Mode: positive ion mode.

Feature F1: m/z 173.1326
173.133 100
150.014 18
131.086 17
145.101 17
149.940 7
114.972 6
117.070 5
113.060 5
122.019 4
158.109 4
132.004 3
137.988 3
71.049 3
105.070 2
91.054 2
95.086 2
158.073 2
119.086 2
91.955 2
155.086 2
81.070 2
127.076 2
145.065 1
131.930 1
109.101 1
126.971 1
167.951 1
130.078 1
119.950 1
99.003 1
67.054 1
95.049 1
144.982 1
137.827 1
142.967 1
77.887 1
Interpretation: Composition C13H17+; not identified further. Confidence 1.00. Eluted at 541 s.
Chance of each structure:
  1,4,4-trimethyl-2,3-dihydronaphthalen-1-ol, CC1(C)CCC(C)(O)c2ccccc21 as [M+H-H2O]+ 0.06
  1,1,6-Trimethyl-1,2-dihydronaphthalene, Cc1ccc2c(c1)C=CCC2(C)C as [M+H]+ 0.06
  2-(5,6,7,8-tetrahydronaphthalen-2-yl)propan-2-ol, CC(C)(O)c1ccc2c(c1)CCCC2 as [M+H-H2O]+ 0.05
  none of these 0.83
Assigned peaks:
  67.054 C5H7+
  81.070 C6H9+ loss of C7H8
  91.054 C7H7+ loss of C6H10
  95.086 C7H11+ loss of C6H6
  105.070 C8H9+ loss of C5H8
  109.101 C8H13+ loss of C5H4
  117.070 C9H9+ loss of C4H8
  119.086 C9H11+ loss of C4H6
  131.086 C10H11+ loss of C3H6
  145.101 C11H13+ loss of C2H4
  158.109 C12H14+•
  173.133 C13H17+ (precursor)

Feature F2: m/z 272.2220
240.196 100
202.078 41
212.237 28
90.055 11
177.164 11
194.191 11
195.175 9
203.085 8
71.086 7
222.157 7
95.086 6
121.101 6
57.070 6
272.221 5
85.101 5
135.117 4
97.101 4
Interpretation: C15H30NO3+; most likely C15H29NO3 as [M+H]+. No structure assigned. Confidence 0.86. Eluted at 541 s.
Assigned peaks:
  57.070 C4H9+
  71.086 C5H11+
  85.101 C6H13+
  90.055 C3H8NO2+
  95.086 C7H11+
  97.101 C7H13+
  121.101 C9H13+
  135.117 C10H15+
  177.164 C13H21+ loss of C2H9NO3
  194.191 C13H24N+ loss of C2H6O3
  195.175 C13H23O+ loss of C2H7NO2
  240.196 C14H26NO2+ loss of CH4O
  272.221 C15H30NO3+ (precursor)

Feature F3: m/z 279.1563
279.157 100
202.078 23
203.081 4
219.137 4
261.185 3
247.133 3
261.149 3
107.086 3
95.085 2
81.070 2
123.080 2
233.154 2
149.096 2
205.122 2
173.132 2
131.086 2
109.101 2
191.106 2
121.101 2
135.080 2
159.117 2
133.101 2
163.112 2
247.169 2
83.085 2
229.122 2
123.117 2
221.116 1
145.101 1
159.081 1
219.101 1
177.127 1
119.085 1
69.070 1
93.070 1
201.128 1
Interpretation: Composition C14H24NaO4+; not identified further. Another ion of the same compound would help confirm this. Eluted at 543 s.

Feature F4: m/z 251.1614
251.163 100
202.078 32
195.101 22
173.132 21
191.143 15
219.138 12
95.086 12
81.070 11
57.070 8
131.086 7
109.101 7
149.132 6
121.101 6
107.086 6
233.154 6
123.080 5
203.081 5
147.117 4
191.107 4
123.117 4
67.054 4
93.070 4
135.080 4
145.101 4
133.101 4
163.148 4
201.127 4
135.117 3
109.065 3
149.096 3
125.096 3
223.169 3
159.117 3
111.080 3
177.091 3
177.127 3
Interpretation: C13H24NaO3+; most likely C13H24O3 as [M+Na]+. No structure assigned. Another ion of the same compound would help confirm this. Confidence 0.87. Eluted at 543 s.
Assigned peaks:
  57.070 C4H9+
  67.054 C5H7+
  81.070 C6H9+
  93.070 C7H9+
  95.086 C7H11+
  107.086 C8H11+
  109.065 C7H9O+
  109.101 C8H13+
  111.080 C7H11O+
  121.101 C9H13+
  123.117 C9H15+
  125.096 C8H13O+
  131.086 C10H11+
  133.101 C10H13+
  135.080 C9H11O+
  135.117 C10H15+
  145.101 C11H13+
  147.117 C11H15+
  149.096 C10H13O+
  149.132 C11H17+
  159.117 C12H15+ loss of CH9NaO3
  163.148 C12H19+ loss of CH5NaO3
  173.132 C13H17+ loss of H7NaO3
  177.127 C12H17O+ loss of CH7NaO2
  191.143 C13H19O+ loss of H5NaO2
  251.163 C13H24NaO3+ (precursor)

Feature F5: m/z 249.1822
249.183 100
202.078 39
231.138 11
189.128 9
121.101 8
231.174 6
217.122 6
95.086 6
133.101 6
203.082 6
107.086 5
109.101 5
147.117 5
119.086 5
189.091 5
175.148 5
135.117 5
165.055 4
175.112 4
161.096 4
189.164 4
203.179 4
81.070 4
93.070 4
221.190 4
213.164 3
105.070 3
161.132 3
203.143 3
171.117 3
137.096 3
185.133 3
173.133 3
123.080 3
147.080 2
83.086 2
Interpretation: Best ion formula, uncertain: C14H26NaO2+. A better scan would help confirm this. Eluted at 544 s.

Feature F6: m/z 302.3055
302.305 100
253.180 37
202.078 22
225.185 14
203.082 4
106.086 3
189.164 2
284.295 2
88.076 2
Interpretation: Best ion formula, uncertain: C18H40NO2+. Eluted at 545 s.

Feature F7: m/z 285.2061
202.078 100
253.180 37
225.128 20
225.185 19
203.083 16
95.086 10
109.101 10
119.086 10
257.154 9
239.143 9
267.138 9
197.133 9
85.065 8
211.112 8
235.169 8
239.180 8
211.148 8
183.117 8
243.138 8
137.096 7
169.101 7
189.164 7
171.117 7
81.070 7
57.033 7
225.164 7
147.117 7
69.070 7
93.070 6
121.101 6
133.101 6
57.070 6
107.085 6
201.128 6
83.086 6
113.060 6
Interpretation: C16H29O4+; most likely C16H28O4 as [M+H]+. No structure assigned. Eluted at 546 s.

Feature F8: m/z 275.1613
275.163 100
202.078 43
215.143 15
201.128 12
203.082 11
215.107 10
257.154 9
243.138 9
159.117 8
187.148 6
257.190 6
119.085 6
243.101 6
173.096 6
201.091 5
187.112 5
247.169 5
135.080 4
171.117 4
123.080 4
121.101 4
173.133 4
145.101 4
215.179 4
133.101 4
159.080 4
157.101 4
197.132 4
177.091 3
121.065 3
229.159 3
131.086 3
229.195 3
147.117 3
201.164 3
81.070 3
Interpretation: Best ion formula, uncertain: C15H24NaO3+. Another ion of the same compound would help confirm this. Eluted at 548 s.

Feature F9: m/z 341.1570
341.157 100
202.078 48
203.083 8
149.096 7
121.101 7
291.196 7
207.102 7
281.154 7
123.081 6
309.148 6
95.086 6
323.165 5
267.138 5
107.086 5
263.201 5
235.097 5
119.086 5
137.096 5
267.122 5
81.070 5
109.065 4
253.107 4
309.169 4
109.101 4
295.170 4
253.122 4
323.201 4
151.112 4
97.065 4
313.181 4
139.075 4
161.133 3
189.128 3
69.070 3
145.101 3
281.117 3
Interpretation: Best ion formula, uncertain: C15H26NaO7+. This spectrum alone may not be enough to confirm it. Eluted at 548 s.

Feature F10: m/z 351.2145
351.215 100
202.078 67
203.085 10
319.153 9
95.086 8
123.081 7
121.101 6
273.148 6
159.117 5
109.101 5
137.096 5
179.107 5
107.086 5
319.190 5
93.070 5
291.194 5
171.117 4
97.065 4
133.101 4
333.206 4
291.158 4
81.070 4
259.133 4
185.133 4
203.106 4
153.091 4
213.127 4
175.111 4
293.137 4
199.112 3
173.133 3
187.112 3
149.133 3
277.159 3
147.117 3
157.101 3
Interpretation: Best ion formula, uncertain: C18H32NaO5+. Eluted at 548 s.

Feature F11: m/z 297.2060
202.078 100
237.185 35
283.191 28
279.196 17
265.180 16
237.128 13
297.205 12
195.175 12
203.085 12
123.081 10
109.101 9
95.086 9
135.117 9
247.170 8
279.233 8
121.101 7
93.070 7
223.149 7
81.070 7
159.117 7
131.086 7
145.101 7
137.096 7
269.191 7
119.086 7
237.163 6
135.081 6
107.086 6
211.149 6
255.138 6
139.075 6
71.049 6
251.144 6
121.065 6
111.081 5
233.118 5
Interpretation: Best ion formula, uncertain: C17H29O4+. Eluted at 549 s.

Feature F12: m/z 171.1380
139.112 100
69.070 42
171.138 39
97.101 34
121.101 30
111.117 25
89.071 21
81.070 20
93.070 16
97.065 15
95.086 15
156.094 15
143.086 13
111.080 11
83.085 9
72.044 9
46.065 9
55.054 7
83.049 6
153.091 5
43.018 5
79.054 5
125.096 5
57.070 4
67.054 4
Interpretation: Tentatively the lipid FA 9:1 methyl ester (C10H18O2, [M+H]+). Confidence 0.51. Eluted at 550 s.
Assigned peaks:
  43.018 C2H3O+
  55.054 C4H7+
  57.070 C4H9+
  67.054 C5H7+
  69.070 C5H9+
  79.054 C6H7+ loss of C4H12O2
  81.070 C6H9+ loss of C4H10O2
  83.049 C5H7O+ loss of C5H12O
  83.085 C6H11+ loss of C4H8O2
  93.070 C7H9+ loss of C3H10O2
  95.086 C7H11+ loss of C3H8O2
  97.065 C6H9O+ loss of C4H10O
  97.101 C7H13+ loss of C3H6O2
  111.080 C7H11O+ loss of C3H8O
  111.117 C8H15+ loss of C2H4O2
  121.101 C9H13+ loss of CH6O2
  125.096 C8H13O+ loss of C2H6O
  139.112 C9H15O+ loss of CH4O
  171.138 C10H19O2+ (precursor)

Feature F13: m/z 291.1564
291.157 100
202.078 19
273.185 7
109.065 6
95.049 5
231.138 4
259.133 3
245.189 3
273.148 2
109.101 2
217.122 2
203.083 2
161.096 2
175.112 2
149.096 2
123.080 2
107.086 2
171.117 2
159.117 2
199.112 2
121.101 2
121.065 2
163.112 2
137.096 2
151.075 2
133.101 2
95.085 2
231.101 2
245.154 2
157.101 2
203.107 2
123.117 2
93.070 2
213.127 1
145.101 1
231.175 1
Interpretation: Composition C15H24NaO4+; not identified further. Another ion of the same compound would help confirm this. Eluted at 551 s.

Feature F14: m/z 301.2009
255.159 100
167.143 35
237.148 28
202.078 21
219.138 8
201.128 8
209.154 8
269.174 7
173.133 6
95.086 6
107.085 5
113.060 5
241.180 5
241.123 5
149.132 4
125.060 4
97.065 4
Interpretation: C16H29O5+; most likely C16H28O5 as [M+H]+. No structure assigned. Confidence 0.86. Eluted at 553 s.
Assigned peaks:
  95.086 C7H11+
  97.065 C6H9O+
  107.085 C8H11+
  113.060 C6H9O2+
  125.060 C7H9O2+
  149.132 C11H17+
  167.143 C11H19O+
  173.133 C13H17+
  201.128 C14H17O+
  209.154 C13H21O2+ loss of C3H8O3
  219.138 C14H19O2+ loss of C2H10O3
  237.148 C14H21O3+ loss of C2H8O2
  241.180 C14H25O3+ loss of C2H4O2
  255.159 C14H23O4+ loss of C2H6O
  269.174 C15H25O4+ loss of CH4O

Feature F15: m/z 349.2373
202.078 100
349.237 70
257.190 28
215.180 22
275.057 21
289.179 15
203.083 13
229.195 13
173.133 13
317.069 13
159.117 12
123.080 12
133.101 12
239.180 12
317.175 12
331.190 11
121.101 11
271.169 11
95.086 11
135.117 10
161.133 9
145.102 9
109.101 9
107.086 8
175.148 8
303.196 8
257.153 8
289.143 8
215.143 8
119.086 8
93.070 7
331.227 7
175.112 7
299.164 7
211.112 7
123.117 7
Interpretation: C21H33O4+; most likely C21H32O4 as [M+H]+. No structure assigned. Confidence 0.84. Eluted at 555 s.
Assigned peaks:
  93.070 C7H9+
  95.086 C7H11+
  107.086 C8H11+
  109.101 C8H13+
  119.086 C9H11+
  121.101 C9H13+
  123.117 C9H15+
  133.101 C10H13+
  135.117 C10H15+
  145.102 C11H13+
  159.117 C12H15+
  161.133 C12H17+
  173.133 C13H17+
  175.112 C12H15O+
  175.148 C13H19+
  215.143 C15H19O+
  215.180 C16H23+
  229.195 C17H25+
  239.180 C18H23+
  257.190 C18H25O+ loss of C3H8O3
  271.169 C18H23O2+ loss of C3H10O2
  289.179 C18H25O3+ loss of C3H8O
  303.196 C19H27O3+ loss of C2H6O
  331.227 C21H31O3+ loss of H2O
  349.237 C21H33O4+ (precursor)

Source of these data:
Listed for the study as a whole: Synechococcus, environmental samples
Instrument: Orbitrap Exploris 480
Sample metadata: method: Pos mode, MS2, Orbitrap Exploris 480, C18; material: DOM extract with low algal extract (5 ug)
Title: DOM Interlab Ring Trial LCMS - Lab 26
Tags: LCMS, DOM, Algal, Interlab
